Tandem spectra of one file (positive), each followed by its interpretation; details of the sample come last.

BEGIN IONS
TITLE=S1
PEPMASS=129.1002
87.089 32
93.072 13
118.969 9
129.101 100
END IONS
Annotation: Tentative composition C6H13N2O+. A better scan would help confirm this. tR 14.6 min.

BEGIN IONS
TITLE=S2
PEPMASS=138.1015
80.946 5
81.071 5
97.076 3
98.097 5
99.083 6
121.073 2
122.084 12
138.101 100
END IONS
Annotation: Likely formula C7H11N3 ([M+H]+, ion C7H12N3+). Confidence 0.70. tR 14.6 min.
Peak formulas, by exact mass: 81.071 C6H9+; 97.076 C5H9N2+; 98.097 C6H12N+; 121.073 C7H9N2+; 138.101 C7H12N3+ precursor

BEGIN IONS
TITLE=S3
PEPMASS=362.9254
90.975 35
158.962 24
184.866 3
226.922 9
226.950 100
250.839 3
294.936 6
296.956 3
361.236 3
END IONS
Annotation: Likely inorganic or metal-containing ion. Confidence 0.80. tR 14.5 min.

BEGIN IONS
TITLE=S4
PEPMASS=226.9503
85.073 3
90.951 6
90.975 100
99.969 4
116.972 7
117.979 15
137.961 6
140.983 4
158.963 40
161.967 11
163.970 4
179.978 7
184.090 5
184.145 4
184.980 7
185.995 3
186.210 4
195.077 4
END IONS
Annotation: Likely inorganic or metal-containing ion. Confidence 0.80. tR 14.6 min.

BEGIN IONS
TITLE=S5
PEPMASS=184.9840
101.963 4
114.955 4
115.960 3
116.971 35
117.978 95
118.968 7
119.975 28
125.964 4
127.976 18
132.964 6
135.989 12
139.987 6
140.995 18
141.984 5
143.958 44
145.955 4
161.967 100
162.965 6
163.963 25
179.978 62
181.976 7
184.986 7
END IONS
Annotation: Likely inorganic or metal-containing ion. Confidence 0.80. tR 14.7 min.

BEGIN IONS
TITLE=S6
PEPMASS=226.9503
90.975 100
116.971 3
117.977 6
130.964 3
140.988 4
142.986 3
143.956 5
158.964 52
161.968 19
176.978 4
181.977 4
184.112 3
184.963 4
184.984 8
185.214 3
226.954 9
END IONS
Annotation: Likely inorganic or metal-containing ion. Confidence 0.80. tR 14.5 min.

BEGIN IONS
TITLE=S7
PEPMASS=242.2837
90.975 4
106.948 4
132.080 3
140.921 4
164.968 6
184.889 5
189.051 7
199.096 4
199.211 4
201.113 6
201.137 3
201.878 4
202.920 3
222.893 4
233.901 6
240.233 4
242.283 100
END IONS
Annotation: Tentative composition C16H36N+. A better scan would help confirm this. tR 14.6 min.

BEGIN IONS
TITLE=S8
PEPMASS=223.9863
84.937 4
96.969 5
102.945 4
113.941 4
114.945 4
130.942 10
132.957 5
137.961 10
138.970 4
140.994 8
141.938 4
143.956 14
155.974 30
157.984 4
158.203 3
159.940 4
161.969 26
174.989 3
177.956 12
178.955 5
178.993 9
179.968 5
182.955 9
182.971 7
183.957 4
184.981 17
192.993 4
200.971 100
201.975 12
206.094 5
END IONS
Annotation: Likely inorganic or metal-containing ion. Confidence 0.80. tR 14.6 min.

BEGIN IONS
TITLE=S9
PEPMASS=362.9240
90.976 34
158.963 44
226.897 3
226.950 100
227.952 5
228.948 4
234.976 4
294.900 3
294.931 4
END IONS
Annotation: Likely inorganic or metal-containing ion. Confidence 0.80. tR 14.6 min.

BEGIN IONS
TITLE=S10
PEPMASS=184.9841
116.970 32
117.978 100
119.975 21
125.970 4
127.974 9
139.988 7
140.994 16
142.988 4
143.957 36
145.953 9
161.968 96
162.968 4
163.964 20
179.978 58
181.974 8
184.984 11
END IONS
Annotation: Likely inorganic or metal-containing ion. Confidence 0.80. tR 14.7 min.

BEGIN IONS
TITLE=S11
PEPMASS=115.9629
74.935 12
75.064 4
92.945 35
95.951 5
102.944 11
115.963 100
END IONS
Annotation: Likely inorganic or metal-containing ion. A better scan would help confirm this. Confidence 0.78. tR 14.6 min.

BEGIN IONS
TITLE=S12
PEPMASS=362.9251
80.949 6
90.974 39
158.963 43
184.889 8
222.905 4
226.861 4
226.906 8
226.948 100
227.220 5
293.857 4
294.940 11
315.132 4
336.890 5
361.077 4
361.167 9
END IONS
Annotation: Likely inorganic or metal-containing ion. Confidence 0.80. tR 14.6 min.

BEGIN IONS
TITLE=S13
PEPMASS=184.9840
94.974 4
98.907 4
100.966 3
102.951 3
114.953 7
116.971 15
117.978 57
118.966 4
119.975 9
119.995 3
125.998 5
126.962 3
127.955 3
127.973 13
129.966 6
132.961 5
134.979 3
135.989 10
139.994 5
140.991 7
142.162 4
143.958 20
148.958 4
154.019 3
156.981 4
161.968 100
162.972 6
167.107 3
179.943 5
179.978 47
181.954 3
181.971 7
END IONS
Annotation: Likely inorganic or metal-containing ion. Confidence 0.80. tR 14.6 min.

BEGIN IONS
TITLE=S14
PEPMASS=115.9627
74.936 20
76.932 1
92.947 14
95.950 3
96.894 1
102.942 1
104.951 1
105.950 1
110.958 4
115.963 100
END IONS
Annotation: Likely inorganic or metal-containing ion. Confidence 0.80. tR 14.7 min.

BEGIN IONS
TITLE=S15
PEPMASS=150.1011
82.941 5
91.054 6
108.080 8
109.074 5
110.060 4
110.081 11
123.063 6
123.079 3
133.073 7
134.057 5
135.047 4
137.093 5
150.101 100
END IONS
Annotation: Ion formula C8H12N3+; adduct and structure open. A better scan would help confirm this. tR 14.6 min.

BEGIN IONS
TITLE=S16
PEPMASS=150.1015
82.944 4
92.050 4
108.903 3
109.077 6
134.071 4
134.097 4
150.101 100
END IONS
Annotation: Ion formula C8H12N3+; adduct and structure open. A better scan would help confirm this. tR 14.6 min.

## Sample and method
Organism: Citrus sinensis
Mass spectrometer: maXis 4G
Preparation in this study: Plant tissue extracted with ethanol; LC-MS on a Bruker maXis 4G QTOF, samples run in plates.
Strain: Valencia
Genotype: rootstock: Swingle
Material: Budwood
Hlb disease rating: 5
Data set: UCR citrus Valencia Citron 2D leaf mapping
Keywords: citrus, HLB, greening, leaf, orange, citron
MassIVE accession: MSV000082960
